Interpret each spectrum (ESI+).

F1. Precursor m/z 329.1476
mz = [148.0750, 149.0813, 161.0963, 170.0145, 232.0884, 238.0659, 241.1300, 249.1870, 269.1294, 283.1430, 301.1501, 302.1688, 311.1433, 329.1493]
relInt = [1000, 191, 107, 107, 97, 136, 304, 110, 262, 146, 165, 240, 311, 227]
ion = ["C9H10NO+ loss of C9H11NO3", "C9H11NO+•", "", "", "", "", "C15H17N2O+ loss of C3H4O3", "", "", "C17H19N2O2+ loss of CH2O2", "C17H21N2O3+ loss of CO", "", "", "precursor"]
Annotation: Ion formula probably C18H21N2O4+. tR 5.9 min.

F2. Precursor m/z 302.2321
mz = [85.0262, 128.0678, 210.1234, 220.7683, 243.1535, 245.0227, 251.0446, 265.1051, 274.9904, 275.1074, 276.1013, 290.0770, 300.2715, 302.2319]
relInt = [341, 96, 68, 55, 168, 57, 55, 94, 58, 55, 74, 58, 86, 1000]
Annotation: Ion formula probably C16H32NO4+. tR 5.9 min.

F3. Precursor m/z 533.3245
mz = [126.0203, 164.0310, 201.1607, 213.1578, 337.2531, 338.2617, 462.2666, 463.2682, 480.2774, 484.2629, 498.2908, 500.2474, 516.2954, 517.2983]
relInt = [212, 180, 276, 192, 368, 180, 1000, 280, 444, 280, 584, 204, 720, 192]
ion = ["C2H8NO3S+", "", "C15H21+", "C11H21N2O2+", "", "", "C26H40NO4S+ loss of H9NO3", "", "C26H42NO5S+ loss of 2 H2O + NH3", "", "", "", "C26H46NO7S+ loss of NH3", ""]
Annotation: Tentatively Taurocholic acid, CC(CCC(=O)NCCS(=O)(=O)O)C1CCC2C3C(O)CC4CC(O)CCC4(C)C3CC(O)C12C (C26H45NO7S, [M+NH4]+). Likely class: Steroids and steroid derivatives. tR 5.9 min.
Ranked candidates for C26H45NO7S [M+NH4]+: Taurocholic acid, CC(CCC(=O)NCCS(=O)(=O)O)C1CCC2C3C(O)CC4CC(O)CCC4(C)C3CC(O)C12C 0.63 | CC(CCC(=O)NCCS(=O)(=O)O)C1CCC2C3(O)CCC4CC(O)CCC4(C)C3CC(O)C12C 0.11 | CC1CC(O)CC2CC(O)C3C(CC(O)C4(C)C(C(C)CCC(=O)NCCS(=O)(=O)O)CCC34)C12 0.04 | CC(CCC(=O)NCCS(=O)(=O)O)C1CCC2(O)C3C(O)CC4CC(O)CCC4(C)C3CCC12C 0.03 | other 0.19

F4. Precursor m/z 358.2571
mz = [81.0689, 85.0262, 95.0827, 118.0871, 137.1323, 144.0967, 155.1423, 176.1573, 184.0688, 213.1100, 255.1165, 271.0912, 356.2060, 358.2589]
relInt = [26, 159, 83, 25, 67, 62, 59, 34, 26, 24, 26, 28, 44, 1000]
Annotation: Ion formula probably C19H36NO5+. tR 5.9 min.

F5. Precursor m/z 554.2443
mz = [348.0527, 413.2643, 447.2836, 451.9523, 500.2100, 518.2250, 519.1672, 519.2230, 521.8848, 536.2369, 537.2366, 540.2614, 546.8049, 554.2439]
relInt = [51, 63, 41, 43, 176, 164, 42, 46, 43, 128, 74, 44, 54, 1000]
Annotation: Ranked ion formulas (unconfirmed): C30H37FN3O4S+ 0.10. Mass differences fit 3 H2O to 500.2100. tR 5.9 min.

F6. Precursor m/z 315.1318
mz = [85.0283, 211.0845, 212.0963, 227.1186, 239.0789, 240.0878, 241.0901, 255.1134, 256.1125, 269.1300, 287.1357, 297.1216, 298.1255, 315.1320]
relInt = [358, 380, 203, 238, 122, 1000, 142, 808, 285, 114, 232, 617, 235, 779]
ion = ["C4H5O2+", "C13H11N2O+ loss of C4H8O3", "", "", "C14H11N2O2+ loss of C3H8O2", "C14H12N2O2+•", "", "", "", "", "C16H19N2O3+ loss of CO", "C17H17N2O3+ loss of H2O", "", "precursor"]
Annotation: Likely formula C17H18N2O4 ([M+H]+, ion C17H19N2O4+). This scan alone may not settle the call. tR 5.9 min.

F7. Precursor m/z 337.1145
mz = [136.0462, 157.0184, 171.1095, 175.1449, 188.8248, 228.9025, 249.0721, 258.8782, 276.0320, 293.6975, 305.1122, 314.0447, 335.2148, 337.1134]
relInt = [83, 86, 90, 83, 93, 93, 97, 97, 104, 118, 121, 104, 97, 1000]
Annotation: Ion formula C17H18N2NaO4+; adduct and structure open. Another ion of the same compound would help confirm this. tR 6.0 min.

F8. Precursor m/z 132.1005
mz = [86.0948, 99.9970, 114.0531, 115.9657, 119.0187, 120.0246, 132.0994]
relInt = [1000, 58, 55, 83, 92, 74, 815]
ion = ["C5H12N+ loss of CH2O2", "", "", "", "", "", "precursor"]
Annotation: [M+H]+ of C6H13NO2; a weak lead is Leucine, CC(C)CC(N)C(=O)O or something close to it. Likely class: Carboxylic acids and derivatives. tR 6.0 min.
Ranked candidates for C6H13NO2 [M+H]+: Leucine, CC(C)CC(N)C(=O)O 0.51 | Isoleucine, CCC(C)C(N)C(=O)O 0.07 | other 0.42

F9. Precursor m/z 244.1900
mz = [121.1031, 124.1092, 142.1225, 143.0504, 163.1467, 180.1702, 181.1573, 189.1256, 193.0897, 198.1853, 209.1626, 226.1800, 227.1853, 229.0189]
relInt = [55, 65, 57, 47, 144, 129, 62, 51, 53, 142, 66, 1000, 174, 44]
ion = ["", "", "C8H16NO+ loss of C5H10O2", "", "C12H19+ loss of CH7NO3", "", "C12H21O+ loss of CH5NO2", "", "", "", "", "C13H24NO2+ loss of H2O", "", ""]
Annotation: Likely formula C13H25NO3 ([M+H]+, ion C13H26NO3+). This scan alone may not settle the call. tR 6.0 min.

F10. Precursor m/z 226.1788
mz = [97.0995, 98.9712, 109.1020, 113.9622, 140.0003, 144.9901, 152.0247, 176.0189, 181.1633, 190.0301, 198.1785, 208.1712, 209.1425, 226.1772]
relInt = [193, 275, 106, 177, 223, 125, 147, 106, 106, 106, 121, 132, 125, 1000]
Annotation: Ion formula probably C13H24NO2+. Much of the strong signal is not assigned to this ion. tR 6.0 min.

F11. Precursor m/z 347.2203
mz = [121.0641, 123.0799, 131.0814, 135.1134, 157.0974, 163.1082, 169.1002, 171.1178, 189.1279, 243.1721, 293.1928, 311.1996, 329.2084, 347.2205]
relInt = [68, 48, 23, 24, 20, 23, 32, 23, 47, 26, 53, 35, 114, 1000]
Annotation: [M+H]+ of C21H30O4; a weak lead is Corticosterone, CC12CCC(=O)C=C1CCC1C2C(O)CC2(C)C(C(=O)CO)CCC12 or something close to it. tR 6.0 min.

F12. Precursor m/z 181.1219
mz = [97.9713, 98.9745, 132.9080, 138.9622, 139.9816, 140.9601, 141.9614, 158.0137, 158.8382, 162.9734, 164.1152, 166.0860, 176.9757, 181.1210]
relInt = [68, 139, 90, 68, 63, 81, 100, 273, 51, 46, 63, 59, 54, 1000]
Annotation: Ion formula probably C11H17O2+. This scan alone may not settle the call. tR 6.0 min.

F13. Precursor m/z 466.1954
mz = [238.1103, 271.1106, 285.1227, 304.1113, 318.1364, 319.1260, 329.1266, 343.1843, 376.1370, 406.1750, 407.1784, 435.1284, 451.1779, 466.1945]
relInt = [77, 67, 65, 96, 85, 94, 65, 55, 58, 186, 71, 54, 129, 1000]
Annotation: Mass differences fit C2H4O2 to 406.1750. tR 6.0 min.

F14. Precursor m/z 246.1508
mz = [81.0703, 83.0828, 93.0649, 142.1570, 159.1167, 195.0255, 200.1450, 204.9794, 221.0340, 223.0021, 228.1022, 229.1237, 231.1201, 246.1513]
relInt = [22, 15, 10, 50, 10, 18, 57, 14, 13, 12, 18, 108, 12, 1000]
ion = ["C6H9+ loss of C6H15NO2S", "", "", "C9H20N+ loss of C3H4O2S", "C12H15+ loss of H9NO2S", "", "C11H22NS+ loss of CH2O2", "", "", "", "", "C12H21O2S+ loss of NH3", "", "precursor"]
Annotation: Ion formula probably C12H24NO2S+. tR 6.1 min.

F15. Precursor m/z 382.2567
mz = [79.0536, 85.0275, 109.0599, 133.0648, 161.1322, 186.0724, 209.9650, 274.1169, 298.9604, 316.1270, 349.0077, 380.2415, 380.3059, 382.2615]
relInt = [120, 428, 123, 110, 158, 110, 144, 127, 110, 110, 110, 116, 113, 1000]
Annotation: Small ions: 161.1322 C12H17+, 85.0275 C4H5O2+, 79.0536 C6H7+. tR 6.1 min.

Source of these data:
Source: Mus musculus
Mass spectrometer: maXis
Preparation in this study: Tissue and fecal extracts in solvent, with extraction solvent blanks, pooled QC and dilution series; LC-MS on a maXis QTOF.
Project: CalTech murine model autism study
